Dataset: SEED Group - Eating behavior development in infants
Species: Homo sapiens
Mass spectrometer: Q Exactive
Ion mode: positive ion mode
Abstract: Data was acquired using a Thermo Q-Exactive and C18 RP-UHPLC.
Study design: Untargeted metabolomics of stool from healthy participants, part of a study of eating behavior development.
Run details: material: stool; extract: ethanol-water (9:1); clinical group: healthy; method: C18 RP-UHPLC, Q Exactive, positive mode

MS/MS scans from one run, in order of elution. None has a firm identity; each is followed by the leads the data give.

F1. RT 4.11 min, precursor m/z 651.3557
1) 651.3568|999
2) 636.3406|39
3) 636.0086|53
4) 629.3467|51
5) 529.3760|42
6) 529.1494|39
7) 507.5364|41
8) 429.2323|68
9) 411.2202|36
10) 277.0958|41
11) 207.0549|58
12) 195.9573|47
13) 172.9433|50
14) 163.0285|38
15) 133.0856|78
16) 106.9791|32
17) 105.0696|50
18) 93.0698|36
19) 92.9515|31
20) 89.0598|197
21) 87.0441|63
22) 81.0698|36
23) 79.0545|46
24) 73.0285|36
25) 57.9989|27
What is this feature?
The ion is C29H56NaO14+. This ion alone may not settle the call.

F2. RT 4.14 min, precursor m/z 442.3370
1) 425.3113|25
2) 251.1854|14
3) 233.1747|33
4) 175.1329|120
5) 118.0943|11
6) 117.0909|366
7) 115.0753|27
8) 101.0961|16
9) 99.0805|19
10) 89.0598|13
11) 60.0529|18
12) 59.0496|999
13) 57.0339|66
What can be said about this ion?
[M+NH4]+ of C21H44O8, probably PPG (7), CC(O)COC(C)COC(C)COC(C)COC(C)COC(C)COC(C)CO. Likely class: Organooxygen compounds. Estimated probability 0.86.
Annotated peaks: m/z 175.1329 C9H19O3+; m/z 117.0909 C6H13O2+; m/z 59.0496 C3H7O+; m/z 57.0339 C3H5O+
Possible structures for C21H44O8 [M+NH4]+ (probability): PPG (7), CC(O)COC(C)COC(C)COC(C)COC(C)COC(C)COC(C)CO, p=0.86; CC(O)COCC(C)OCC(C)OCC(C)OCC(C)OCC(C)OCC(C)O, p=0.03; other, p=0.11

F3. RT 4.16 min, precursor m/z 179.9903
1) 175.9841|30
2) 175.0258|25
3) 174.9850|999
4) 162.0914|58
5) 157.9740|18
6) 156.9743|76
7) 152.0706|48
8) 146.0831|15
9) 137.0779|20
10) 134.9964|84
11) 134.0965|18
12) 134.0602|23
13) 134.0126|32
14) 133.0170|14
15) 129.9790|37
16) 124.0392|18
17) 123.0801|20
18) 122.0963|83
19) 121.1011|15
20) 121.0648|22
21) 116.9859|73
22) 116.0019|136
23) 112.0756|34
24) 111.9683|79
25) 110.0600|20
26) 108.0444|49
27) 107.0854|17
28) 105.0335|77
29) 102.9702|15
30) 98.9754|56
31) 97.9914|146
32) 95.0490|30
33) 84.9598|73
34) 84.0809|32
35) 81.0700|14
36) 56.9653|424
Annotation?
Reads as calcium adduct ion (CaC5H6N3S+). Estimated probability 0.62.

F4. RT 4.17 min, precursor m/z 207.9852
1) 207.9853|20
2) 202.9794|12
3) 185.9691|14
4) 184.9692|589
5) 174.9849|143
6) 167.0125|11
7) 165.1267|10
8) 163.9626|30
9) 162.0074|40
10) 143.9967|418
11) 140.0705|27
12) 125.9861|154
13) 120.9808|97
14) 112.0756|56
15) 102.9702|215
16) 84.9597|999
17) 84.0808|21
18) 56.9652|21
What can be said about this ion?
Likely inorganic or metal-containing ion. Estimated probability 0.80.

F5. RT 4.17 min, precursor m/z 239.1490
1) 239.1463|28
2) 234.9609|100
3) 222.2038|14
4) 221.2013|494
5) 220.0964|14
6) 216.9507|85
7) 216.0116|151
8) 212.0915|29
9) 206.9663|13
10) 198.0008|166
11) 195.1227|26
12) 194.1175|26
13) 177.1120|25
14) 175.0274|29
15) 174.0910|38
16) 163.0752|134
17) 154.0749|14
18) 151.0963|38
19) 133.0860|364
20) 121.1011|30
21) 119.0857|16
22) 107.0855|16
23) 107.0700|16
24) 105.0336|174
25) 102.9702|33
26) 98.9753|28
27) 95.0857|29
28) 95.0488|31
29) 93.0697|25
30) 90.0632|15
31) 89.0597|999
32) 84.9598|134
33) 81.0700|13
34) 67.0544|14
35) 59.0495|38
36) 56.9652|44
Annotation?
Tentatively pentaethylene glycol, OCCOCCOCCOCCOCCO or a related isomer (C10H22O6, [M+H]+). Estimated probability 0.58.
Annotated peaks: m/z 239.1463 C10H23O6+ (precursor); m/z 105.0336 C7H5O+; m/z 89.0597 C4H9O2+
Possible structures for C10H22O6 [M+H]+ (probability): pentaethylene glycol, OCCOCCOCCOCCOCCO, p=0.43; other, p=0.57

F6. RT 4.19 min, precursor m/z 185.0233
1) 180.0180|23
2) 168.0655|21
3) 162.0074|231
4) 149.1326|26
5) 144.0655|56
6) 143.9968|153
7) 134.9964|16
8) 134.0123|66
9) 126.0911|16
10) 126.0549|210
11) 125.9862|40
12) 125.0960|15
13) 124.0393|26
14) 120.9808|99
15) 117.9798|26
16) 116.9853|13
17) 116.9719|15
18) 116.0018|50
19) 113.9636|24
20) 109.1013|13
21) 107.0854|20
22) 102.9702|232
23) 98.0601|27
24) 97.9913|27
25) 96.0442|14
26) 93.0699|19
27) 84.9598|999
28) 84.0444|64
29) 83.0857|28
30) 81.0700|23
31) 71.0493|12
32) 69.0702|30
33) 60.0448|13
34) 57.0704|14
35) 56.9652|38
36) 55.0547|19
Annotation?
Reads as calcium adduct ion (CaC5H9N2O3+). Estimated probability 0.68.

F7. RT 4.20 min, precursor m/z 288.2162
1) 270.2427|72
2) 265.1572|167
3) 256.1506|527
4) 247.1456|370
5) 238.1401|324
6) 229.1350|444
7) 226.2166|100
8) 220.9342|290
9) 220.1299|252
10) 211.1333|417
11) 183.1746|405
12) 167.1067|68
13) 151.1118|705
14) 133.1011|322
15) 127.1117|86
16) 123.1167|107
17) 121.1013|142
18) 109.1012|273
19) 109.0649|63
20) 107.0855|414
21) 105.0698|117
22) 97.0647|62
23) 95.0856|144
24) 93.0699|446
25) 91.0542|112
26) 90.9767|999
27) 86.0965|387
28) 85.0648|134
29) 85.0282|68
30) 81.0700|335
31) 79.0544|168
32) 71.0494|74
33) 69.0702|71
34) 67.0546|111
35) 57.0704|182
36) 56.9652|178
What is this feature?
Tentative composition C15H30NO4+. Estimated probability 0.61.
Annotated peaks: m/z 226.2166 C14H28NO+ (CH2O3 lost); m/z 211.1333 C12H19O3+ (C3H11NO lost); m/z 183.1746 C12H23O+; m/z 151.1118 C10H15O+; m/z 127.1117 C8H15O+; m/z 123.1167 C9H15+; m/z 121.1013 C9H13+; m/z 109.1012 C8H13+; m/z 109.0649 C7H9O+; m/z 107.0855 C8H11+; m/z 105.0698 C8H9+; m/z 97.0647 C6H9O+; m/z 95.0856 C7H11+; m/z 93.0699 C7H9+; m/z 91.0542 C7H7+; m/z 85.0648 C5H9O+; m/z 85.0282 C4H5O2+; m/z 81.0700 C6H9+; m/z 79.0544 C6H7+; m/z 71.0494 C4H7O+; m/z 69.0702 C5H9+; m/z 67.0546 C5H7+; m/z 57.0704 C4H9+

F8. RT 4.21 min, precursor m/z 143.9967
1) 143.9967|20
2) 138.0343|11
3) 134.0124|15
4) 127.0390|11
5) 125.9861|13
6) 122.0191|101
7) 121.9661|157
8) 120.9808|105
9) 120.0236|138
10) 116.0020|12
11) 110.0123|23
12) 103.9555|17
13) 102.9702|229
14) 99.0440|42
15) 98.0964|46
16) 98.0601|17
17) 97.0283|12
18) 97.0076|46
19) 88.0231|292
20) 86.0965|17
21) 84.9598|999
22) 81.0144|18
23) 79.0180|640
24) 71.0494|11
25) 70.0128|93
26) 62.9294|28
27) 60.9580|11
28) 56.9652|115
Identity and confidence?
Likely inorganic or metal-containing ion. This scan alone may not settle the call. Estimated probability 0.78.

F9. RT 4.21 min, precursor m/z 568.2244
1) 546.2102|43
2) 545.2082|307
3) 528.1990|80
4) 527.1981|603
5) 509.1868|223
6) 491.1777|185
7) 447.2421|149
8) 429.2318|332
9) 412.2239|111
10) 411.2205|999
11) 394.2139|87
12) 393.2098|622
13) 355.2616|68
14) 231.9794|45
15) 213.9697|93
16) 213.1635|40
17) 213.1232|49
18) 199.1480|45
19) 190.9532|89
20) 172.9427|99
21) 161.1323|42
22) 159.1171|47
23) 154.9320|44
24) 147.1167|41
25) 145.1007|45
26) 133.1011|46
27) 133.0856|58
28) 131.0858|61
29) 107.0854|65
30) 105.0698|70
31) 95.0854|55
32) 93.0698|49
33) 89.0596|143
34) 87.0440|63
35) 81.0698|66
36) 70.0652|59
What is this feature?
Small ions: 131.0858 C10H11+, 107.0854 C8H11+, 105.0698 C8H9+, 95.0854 C7H11+, 89.0596 C4H9O2+, 87.0440 C4H7O2+, 81.0698 C6H9+, 70.0652 C4H8N+. No confident formula. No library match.

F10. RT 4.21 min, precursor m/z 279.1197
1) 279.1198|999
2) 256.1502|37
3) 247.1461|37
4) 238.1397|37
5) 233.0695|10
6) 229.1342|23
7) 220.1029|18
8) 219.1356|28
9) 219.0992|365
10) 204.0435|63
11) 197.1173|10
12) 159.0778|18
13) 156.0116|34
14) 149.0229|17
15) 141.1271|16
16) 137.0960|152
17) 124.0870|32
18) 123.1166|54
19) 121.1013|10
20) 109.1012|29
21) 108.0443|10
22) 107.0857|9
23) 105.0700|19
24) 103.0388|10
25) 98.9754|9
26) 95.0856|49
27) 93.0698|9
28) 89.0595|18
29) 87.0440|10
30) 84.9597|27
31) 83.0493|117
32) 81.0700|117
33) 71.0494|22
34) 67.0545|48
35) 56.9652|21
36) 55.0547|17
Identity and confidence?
Tentative composition C13H20NaO5+. Estimated probability 0.59.
Annotated peaks: m/z 279.1198 C13H20NaO5+ (precursor); m/z 219.0992 C11H16NaO3+ (C2H4O2 lost); m/z 159.0778 C9H12NaO+; m/z 149.0229 C8H5O3+; m/z 141.1271 C9H17O+; m/z 137.0960 C9H13O+; m/z 123.1166 C9H15+; m/z 109.1012 C8H13+; m/z 105.0700 C8H9+; m/z 95.0856 C7H11+; m/z 89.0595 C4H9O2+; m/z 83.0493 C5H7O+; m/z 81.0700 C6H9+; m/z 71.0494 C4H7O+; m/z 67.0545 C5H7+; m/z 55.0547 C4H7+

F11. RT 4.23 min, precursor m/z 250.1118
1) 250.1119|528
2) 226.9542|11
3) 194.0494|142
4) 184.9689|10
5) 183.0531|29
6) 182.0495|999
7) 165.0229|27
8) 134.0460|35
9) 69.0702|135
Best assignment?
Tentatively N-(3-methylbut-2-enyl)-2-methylsulfanyl-7H-purin-6-amine, CSc1nc(NCC=C(C)C)c2[nH]cnc2n1 (C11H15N5S, [M+H]+). Estimated probability 0.62.
Annotated peaks: m/z 250.1119 C11H16N5S+ (precursor); m/z 194.0494 C7H8N5S+ (C4H8 lost); m/z 182.0495 C6H8N5S+ (C5H8 lost); m/z 69.0702 C5H9+
Possible structures for C11H15N5S [M+H]+ (probability): N-(3-methylbut-2-enyl)-2-methylsulfanyl-7H-purin-6-amine, CSc1nc(NCC=C(C)C)c2[nH]cnc2n1, p=0.62; other, p=0.38

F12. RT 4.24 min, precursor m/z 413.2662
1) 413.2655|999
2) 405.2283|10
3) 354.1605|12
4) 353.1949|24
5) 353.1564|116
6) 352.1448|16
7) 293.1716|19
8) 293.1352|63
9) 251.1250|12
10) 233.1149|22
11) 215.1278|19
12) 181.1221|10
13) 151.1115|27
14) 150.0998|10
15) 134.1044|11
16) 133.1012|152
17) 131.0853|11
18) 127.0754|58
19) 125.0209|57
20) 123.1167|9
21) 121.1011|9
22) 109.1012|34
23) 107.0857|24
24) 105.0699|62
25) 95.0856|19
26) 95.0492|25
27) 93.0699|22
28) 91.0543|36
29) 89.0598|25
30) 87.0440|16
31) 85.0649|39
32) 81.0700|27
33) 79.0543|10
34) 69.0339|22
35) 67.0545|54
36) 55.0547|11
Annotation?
Small ions: 151.1115 C10H15O+, 131.0853 C10H11+, 127.0754 C7H11O2+, 123.1167 C9H15+, 121.1011 C9H13+, 109.1012 C8H13+, 107.0857 C8H11+, 105.0699 C8H9+, 95.0856 C7H11+, 95.0492 C6H7O+, 93.0699 C7H9+, 91.0543 C7H7+, 89.0598 C4H9O2+, 87.0440 C4H7O2+, 85.0649 C5H9O+, 81.0700 C6H9+, 79.0543 C6H7+, 69.0339 C4H5O+, 67.0545 C5H7+, 55.0547 C4H7+. No confident formula. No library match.

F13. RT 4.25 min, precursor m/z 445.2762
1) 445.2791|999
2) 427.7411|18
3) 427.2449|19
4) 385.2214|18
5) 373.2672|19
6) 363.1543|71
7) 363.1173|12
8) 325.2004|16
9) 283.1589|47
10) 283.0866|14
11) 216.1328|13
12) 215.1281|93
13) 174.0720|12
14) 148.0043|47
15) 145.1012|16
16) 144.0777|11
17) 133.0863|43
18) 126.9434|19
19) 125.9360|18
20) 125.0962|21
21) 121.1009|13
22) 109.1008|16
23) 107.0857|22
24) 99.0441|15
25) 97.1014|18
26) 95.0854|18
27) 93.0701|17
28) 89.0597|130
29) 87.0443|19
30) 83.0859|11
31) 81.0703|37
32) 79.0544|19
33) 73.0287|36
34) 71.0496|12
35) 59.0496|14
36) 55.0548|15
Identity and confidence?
C21H42NaO8+; most likely C21H42O8 as [M+Na]+. No structure assigned. Likely class: Organooxygen compounds. This ion alone may not settle the call. Estimated probability 0.88.
Annotated peaks: m/z 445.2791 C21H42NaO8+ (precursor); m/z 325.2004 C18H29O5+; m/z 215.1281 C11H19O4+; m/z 145.1012 C11H13+; m/z 125.0962 C8H13O+; m/z 121.1009 C9H13+; m/z 109.1008 C8H13+; m/z 107.0857 C8H11+; m/z 99.0441 C5H7O2+; m/z 97.1014 C7H13+; m/z 95.0854 C7H11+; m/z 93.0701 C7H9+; m/z 89.0597 C4H9O2+; m/z 87.0443 C4H7O2+; m/z 83.0859 C6H11+; m/z 81.0703 C6H9+; m/z 79.0544 C6H7+; m/z 73.0287 C3H5O2+; m/z 71.0496 C4H7O+; m/z 59.0496 C3H7O+; m/z 55.0548 C4H7+

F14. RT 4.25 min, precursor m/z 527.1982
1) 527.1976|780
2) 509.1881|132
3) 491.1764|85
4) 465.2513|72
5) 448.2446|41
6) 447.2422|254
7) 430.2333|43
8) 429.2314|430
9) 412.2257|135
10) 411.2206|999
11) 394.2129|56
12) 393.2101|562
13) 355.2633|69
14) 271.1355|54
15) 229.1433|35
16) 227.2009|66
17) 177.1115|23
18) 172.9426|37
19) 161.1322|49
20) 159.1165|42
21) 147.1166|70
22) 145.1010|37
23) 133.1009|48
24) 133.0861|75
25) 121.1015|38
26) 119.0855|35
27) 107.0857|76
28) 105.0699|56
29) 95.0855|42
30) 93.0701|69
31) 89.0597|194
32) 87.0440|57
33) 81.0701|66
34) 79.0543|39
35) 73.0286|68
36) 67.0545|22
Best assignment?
Losses from the precursor: H2O to 509.1881, SO3 to 447.2422. Small ions: 147.1166 C11H15+, 107.0857 C8H11+, 105.0699 C8H9+, 93.0701 C7H9+, 89.0597 C4H9O2+, 87.0440 C4H7O2+, 81.0701 C6H9+, 73.0286 C3H5O2+. No confident formula. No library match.

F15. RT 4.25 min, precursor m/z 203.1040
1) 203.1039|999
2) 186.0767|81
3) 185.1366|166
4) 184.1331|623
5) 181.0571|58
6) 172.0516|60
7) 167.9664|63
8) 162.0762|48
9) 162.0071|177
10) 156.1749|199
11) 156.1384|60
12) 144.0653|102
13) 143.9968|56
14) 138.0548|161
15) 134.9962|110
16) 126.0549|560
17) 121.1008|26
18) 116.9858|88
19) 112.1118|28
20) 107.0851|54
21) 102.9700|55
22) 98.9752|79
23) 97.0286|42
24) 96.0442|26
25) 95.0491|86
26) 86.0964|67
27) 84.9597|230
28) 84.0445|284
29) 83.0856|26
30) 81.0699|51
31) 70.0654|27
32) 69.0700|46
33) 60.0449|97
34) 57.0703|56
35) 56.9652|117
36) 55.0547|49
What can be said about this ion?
Losses from the precursor: NH3 to 186.0767. Small ions: 162.0762 C6H12NO4+, 144.0653 C6H10NO3+, 126.0549 C6H8NO2+, 107.0851 C8H11+, 97.0286 C5H5O2+, 95.0491 C6H7O+, 86.0964 C5H12N+, 84.0445 C4H6NO+, 81.0699 C6H9+, 69.0700 C5H9+, 60.0449 C2H6NO+, 57.0703 C4H9+, 55.0547 C4H7+. No confident formula. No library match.

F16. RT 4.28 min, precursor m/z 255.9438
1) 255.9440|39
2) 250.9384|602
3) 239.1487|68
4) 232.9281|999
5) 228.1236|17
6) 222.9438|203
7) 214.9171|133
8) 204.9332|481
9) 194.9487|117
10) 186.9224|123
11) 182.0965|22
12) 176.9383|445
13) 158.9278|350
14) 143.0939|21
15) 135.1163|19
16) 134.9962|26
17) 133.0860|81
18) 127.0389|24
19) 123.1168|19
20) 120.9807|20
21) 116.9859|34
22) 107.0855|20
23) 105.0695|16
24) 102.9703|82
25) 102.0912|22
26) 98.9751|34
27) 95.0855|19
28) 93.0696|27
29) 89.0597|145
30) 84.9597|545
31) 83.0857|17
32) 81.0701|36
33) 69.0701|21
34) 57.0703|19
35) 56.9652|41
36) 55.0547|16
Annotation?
Likely inorganic or metal-containing ion. Estimated probability 0.80.
